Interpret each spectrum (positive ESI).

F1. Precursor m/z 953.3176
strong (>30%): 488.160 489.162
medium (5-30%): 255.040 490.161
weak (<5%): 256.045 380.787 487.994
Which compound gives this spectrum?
Likely formula C28H23N3O4 ([2M+Na]+, ion C56H46N6NaO8+). Another ion of the same compound would help confirm this. RT = 5.8 min

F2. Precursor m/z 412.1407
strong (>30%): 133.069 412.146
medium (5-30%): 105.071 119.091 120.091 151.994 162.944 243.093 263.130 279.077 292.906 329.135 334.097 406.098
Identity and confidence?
Composition C23H20FN3NaO2+; not identified further. Another ion of the same compound would help confirm this. RT = 5.6 min

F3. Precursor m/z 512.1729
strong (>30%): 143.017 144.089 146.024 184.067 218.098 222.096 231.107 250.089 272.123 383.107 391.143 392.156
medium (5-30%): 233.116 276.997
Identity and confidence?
Unknown. RT = 6.0 min

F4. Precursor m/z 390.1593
strong (>30%): 149.020 151.097 177.174 193.105 [C12H14FO+] 212.042 254.828 261.083 [C17H10FN2+] 262.085 264.106 279.096 [C17H12FN2O+] 289.067 [C19H10FO2+] 307.099 308.093 388.183
What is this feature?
Tentatively O=C(NCC1CCCO1)c1cc2c([nH]c3ccccc32)c(-c2ccc(F)cc2)n1 (C23H20FN3O2, [M+H]+). RT = 6.1 min.
Possible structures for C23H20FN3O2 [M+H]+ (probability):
- 52% O=C(NCC1CCCO1)c1cc2c([nH]c3ccccc32)c(-c2ccc(F)cc2)n1
- 48% other

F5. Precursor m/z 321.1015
strong (>30%): 261.082 [C12H13N4OS+ loss of C2H4O2]
medium (5-30%): 107.032 119.063 [C4H11N2S+] 129.924 203.111 207.113 [C11H15N2O2+] 210.021 [C9H8NO3S+] 234.074 241.071 [C12H9N4O2+ loss of C2H8OS] 260.076 262.087 279.094 [C12H15N4O2S+ loss of C2H2O] 280.129 307.086 [C13H15N4O3S+ loss of CH2]
Identity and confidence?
Best ion formula, uncertain: C14H17N4O3S+. RT = 5.5 min.
Possible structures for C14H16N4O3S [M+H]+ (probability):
- 38% COC(=O)Cc1[nH]nc2c1C1(CCSCC1)C(C#N)=C(N)O2
- 62% other

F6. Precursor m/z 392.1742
strong (>30%): 261.084 [C17H10FN2+] 279.093
medium (5-30%): 260.076 262.087
weak (<5%): 280.099 307.087 [C18H12FN2O2+ loss of C5H11N]
Annotation?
Best ion formula, uncertain: C23H23FN3O2+. RT = 5.5 min

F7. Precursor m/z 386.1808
strong (>30%): 136.921 149.825 231.136 251.033 257.111 [C18H13N2+] 258.111 260.072 [C17H10NO2+] 261.082 275.118 [C18H15N2O+] 279.101 307.098 343.147 [C22H19N2O2+ loss of C2H5N]
medium (5-30%): 238.885 276.133
Best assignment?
Likely formula C24H23N3O2 ([M+H]+, ion C24H24N3O2+). This scan alone may not settle the call. RT = 5.8 min.
Possible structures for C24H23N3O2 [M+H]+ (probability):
- 24% Cc1ccc(-c2[nH]c(C(=O)NCC3CCCO3)cc3c4ccccc4nc2-3)cc1
- 18% Cc1ccc(-c2nc(C(=O)NCC3CCCO3)cc3c2[nH]c2ccccc23)cc1
- 9% Cc1ccccc1-c1[nH]c(C(=O)NCC2CCCO2)cc2c3ccccc3nc1-2
- 8% Cc1ccccc1-c1nc(C(=O)NCC2CCCO2)cc2c1[nH]c1ccccc12
- 41% other

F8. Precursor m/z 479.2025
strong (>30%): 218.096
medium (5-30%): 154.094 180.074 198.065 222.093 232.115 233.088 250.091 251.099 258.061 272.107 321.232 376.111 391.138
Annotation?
Candidate ion formulas, none certain: C24H35N2O4S2+ 0.17. RT = 5.5 min

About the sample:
MS platform: maXis
Run type: standard
Material: natural product library compound MLS001160036
Method: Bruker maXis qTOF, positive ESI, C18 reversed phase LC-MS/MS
Data set: NIH Natural Products Library
Accession: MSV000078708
